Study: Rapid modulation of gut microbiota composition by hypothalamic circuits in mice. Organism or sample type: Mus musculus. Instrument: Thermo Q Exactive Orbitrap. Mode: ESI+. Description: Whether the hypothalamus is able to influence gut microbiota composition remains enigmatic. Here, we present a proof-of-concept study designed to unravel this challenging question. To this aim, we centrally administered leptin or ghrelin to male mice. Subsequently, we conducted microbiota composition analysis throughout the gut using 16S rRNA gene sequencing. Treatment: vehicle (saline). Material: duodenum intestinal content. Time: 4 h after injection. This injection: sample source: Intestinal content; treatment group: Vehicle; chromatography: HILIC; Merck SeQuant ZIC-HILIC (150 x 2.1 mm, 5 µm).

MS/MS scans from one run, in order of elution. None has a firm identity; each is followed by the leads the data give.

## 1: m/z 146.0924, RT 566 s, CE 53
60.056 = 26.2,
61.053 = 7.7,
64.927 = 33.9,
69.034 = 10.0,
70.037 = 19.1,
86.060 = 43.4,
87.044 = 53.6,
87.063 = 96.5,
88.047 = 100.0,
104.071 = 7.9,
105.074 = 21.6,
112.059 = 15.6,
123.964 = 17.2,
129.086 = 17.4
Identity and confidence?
Likely formula C5H11N3O2 ([M+H]+, ion C5H12N3O2+). Much of the strong signal is not assigned to this ion.

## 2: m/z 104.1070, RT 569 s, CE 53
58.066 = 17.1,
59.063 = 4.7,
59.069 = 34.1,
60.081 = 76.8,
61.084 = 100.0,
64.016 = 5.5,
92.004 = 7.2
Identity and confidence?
C5H14NO, seen as [M]+; assigned to Choline, C[N+](C)(C)CCO. Much of the strong signal is not assigned to this ion.

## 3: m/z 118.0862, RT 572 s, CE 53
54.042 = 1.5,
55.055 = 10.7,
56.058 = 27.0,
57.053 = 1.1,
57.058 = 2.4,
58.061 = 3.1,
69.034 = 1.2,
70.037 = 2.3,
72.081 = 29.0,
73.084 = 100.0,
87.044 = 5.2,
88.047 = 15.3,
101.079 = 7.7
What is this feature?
Ion formula C5H12NO2+; adduct and structure open. Much of the strong signal is not assigned to this ion.

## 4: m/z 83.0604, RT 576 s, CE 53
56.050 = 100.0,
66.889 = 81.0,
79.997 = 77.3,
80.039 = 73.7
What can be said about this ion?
Likely formula C4H6N2 ([M+H]+, ion C4H7N2+). Much of the strong signal is not assigned to this ion.

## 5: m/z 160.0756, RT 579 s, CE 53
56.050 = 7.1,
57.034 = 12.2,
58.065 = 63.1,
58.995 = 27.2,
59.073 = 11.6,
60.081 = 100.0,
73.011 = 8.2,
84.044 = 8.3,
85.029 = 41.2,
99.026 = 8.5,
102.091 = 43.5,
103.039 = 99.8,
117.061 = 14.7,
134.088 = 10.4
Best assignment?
Ion formula C10H10NO+; adduct and structure open. A better scan would help confirm this. Much of the strong signal is not assigned to this ion.

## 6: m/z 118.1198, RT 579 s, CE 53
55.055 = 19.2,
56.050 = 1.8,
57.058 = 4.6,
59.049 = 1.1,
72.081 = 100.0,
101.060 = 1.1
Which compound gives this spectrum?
By mass alone: 72.081 C4H10N+. The spectrum may be mixed.

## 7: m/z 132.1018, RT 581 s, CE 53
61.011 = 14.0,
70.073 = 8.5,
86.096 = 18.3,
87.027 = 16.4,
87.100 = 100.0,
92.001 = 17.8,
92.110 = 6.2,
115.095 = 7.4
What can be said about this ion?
Ion formula C6H14NO2+; adduct and structure open. May be an in-source fragment. Much of the strong signal is not assigned to this ion.

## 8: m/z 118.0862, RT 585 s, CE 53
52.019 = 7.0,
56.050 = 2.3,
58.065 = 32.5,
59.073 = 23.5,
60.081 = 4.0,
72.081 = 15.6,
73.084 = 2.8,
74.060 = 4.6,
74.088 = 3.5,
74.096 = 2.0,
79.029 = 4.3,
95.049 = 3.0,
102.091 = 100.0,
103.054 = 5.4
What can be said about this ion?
Ion formula C5H12NO2+; adduct and structure open.

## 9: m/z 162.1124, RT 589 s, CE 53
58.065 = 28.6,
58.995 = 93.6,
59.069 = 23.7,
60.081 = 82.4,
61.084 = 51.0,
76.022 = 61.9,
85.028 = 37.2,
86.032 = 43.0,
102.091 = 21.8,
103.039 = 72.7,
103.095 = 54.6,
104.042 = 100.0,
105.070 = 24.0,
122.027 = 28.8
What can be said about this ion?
Ion formula C7H16NO3+; adduct and structure open. Much of the strong signal is not assigned to this ion.

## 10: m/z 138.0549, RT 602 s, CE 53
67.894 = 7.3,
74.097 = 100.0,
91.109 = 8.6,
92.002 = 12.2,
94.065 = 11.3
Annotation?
Ion formula probably C7H8NO2+. Much of the strong signal is not assigned to this ion.

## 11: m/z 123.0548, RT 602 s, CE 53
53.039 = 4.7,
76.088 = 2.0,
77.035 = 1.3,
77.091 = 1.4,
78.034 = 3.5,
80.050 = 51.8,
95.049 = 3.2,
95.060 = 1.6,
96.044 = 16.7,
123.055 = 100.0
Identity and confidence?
Likely Nicotinamide, NC(=O)c1cccnc1 (C6H6N2O, [M+H]+). Likely class: Pyridines and derivatives.
Ranked candidates for C6H6N2O [M+H]+: Nicotinamide, NC(=O)c1cccnc1 0.88; Isonicotinamide, NC(=O)c1ccncc1 0.04; other 0.08
Peak assignments: m/z 123.055 C6H7N2O+ precursor; m/z 96.044 C5H6NO+ (HCN lost); m/z 80.050 C5H6N+ (HNCO lost); m/z 78.034 C5H4N+ (CH3NO lost); m/z 53.039 C4H5+ (C2H2N2O lost)

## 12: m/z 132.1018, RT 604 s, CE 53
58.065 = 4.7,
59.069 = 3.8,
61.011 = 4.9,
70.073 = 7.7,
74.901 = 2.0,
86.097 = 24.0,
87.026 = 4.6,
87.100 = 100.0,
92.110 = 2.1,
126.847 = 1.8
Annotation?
Likely formula C6H13NO2 ([M+H]+, ion C6H14NO2+). Much of the strong signal is not assigned to this ion.

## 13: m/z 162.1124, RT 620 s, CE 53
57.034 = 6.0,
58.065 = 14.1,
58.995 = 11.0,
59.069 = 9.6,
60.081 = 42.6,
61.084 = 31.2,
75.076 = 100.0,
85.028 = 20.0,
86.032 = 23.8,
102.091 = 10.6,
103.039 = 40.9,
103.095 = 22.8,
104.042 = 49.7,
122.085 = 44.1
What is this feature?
Ion formula C7H16NO3+; adduct and structure open. Much of the strong signal is not assigned to this ion.

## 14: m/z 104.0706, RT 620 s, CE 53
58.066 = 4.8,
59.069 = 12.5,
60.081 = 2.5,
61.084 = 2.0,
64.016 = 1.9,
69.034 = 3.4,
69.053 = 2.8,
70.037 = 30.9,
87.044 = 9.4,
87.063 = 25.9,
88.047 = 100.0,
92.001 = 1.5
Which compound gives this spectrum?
Ion formula C4H10NO2+; adduct and structure open. Much of the strong signal is not assigned to this ion.

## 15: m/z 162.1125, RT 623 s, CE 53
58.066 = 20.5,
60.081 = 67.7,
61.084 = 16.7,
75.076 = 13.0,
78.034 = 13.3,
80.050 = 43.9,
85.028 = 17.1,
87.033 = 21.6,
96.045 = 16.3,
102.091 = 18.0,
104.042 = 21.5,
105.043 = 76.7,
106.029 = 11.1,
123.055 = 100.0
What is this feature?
Ion formula C7H16NO3+; adduct and structure open.
